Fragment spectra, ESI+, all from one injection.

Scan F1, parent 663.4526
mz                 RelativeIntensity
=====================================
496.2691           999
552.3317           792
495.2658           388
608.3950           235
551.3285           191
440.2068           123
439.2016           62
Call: [M+H]+ of C42H63O4P, probably Tris(2,4-di-tert-butylphenyl)phosphate, CC(C)(C)c1ccc(OP(=O)(Oc2ccc(C(C)(C)C)cc2C(C)(C)C)Oc2ccc(C(C)(C)C)cc2C(C)(C)C)c(C(C)(C)C)c1. Eluted at 21.3 min.

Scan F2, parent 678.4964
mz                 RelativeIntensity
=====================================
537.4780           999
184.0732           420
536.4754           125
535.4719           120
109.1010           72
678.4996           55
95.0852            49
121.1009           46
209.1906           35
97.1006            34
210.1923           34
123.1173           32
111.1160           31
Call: Ion formula probably C36H71NO8P+. What was isolated is the M+2 isotope of that ion. (p = 0.78). Eluted at 18.1 min.

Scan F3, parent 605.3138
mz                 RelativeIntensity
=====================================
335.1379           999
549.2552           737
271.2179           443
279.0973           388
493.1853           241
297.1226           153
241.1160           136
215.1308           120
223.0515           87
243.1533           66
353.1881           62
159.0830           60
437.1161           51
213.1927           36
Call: Ion formula C33H51O6P2+; adduct and structure open. A better scan would help confirm this. Eluted at 20.4 min.

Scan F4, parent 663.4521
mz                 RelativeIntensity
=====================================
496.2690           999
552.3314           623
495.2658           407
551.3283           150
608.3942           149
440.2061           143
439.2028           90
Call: [M+H]+ of C42H63O4P, probably Tris(2,4-di-tert-butylphenyl)phosphate, CC(C)(C)c1ccc(OP(=O)(Oc2ccc(C(C)(C)C)cc2C(C)(C)C)Oc2ccc(C(C)(C)C)cc2C(C)(C)C)c(C(C)(C)C)c1. Eluted at 21.2 min.

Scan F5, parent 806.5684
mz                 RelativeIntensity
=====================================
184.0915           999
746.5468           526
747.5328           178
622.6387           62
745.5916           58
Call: Ion formula probably C46H81NO8P+. A better scan would help confirm this. Some main peaks are unassigned, so the spectrum may be mixed. Eluted at 17.9 min.

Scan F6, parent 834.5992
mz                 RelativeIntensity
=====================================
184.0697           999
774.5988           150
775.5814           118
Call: Ion formula C48H85NO8P+; adduct and structure open. Eluted at 20.2 min.

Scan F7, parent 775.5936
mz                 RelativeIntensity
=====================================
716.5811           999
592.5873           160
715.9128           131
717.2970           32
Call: Probably PC 34:2, C42H80NO8P, as [M+NH4]+. A better scan would help confirm this. (p = 0.77). Eluted at 19.5 min.

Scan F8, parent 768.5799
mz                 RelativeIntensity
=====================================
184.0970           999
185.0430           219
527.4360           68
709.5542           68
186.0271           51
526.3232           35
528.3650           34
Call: Ion formula probably C44H81NO7P+. What was isolated is the M+2 isotope of that ion. (p = 0.70). Eluted at 19.8 min.

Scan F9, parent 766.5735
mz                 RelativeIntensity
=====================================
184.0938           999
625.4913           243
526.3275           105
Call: Ion formula probably C44H81NO7P+. Eluted at 19.7 min.

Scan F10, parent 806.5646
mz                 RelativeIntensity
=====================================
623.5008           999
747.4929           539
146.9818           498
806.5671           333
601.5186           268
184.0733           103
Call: Probably PC 36:3, C44H82NO8P, as [M+Na]+. (p = 0.84). Eluted at 19.3 min.
Peaks: 146.9818 C2H5NaO4P+; 747.4929 C41H73NaO8P+ (loss of C3H9N); 806.5671 C44H82NNaO8P+ (precursor)

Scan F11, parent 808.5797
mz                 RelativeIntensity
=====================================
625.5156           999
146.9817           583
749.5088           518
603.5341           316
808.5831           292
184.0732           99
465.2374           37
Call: Ion formula probably C44H84NNaO8P+. Class: Glycerophospholipids. (p = 0.64). Eluted at 21.2 min.
Peaks: 146.9817 C2H5NaO4P+; 749.5088 C41H75NaO8P+ (loss of C3H9N); 808.5831 C44H84NNaO8P+ (precursor)

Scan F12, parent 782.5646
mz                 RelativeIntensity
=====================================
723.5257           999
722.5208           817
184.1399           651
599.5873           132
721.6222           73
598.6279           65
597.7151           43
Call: Ion formula probably C42H82NNaO8P+. Eluted at 19.1 min.

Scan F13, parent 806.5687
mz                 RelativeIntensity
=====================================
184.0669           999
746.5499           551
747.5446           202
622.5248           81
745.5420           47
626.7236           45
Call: Ion formula probably C46H81NO8P+. Some main peaks are unassigned, so the spectrum may be mixed. Eluted at 18.0 min.

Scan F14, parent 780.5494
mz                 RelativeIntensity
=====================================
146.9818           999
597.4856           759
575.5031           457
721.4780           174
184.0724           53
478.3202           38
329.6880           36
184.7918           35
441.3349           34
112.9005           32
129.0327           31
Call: Ion C42H80NNaO8P+, likely [M+Na]+ of C42H80NO8P; structure open. (p = 0.83). Eluted at 19.1 min.
Peaks: 146.9818 C2H5NaO4P+; 721.4780 C39H71NaO8P+ (loss of C3H9N)

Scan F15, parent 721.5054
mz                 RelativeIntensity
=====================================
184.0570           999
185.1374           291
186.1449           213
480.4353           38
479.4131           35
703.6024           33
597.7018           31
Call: Ion formula probably C38H73O12+. A better scan would help confirm this. (p = 0.62). Eluted at 21.3 min.

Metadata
MS platform: LTQ Velos ETD
Method: LC-MS/MS lipidomics positive mode
Run type: pooled QC
Project: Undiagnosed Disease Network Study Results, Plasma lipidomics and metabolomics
